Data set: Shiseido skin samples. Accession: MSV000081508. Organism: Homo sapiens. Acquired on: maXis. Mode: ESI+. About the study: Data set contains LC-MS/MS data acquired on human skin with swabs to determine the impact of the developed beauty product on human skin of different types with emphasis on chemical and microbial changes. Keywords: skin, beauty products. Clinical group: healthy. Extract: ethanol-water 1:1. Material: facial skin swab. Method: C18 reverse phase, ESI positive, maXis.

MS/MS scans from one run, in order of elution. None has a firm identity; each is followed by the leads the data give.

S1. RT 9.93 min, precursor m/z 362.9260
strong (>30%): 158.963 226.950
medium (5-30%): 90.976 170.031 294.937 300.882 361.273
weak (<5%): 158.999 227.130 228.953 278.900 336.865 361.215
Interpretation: Reads as inorganic or metal-containing ion. Confidence 0.80.

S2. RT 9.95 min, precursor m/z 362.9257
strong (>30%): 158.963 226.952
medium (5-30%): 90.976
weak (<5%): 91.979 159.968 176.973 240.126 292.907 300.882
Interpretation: Reads as inorganic or metal-containing ion. Confidence 0.80.

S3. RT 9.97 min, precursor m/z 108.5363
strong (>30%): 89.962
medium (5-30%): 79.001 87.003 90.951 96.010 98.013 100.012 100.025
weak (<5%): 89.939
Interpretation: Reads as inorganic or metal-containing ion. This scan alone may not settle the call. Confidence 0.77.

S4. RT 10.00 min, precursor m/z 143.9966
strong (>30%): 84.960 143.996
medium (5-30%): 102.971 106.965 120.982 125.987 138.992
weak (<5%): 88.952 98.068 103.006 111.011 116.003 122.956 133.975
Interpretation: Reads as inorganic or metal-containing ion. Confidence 0.80.
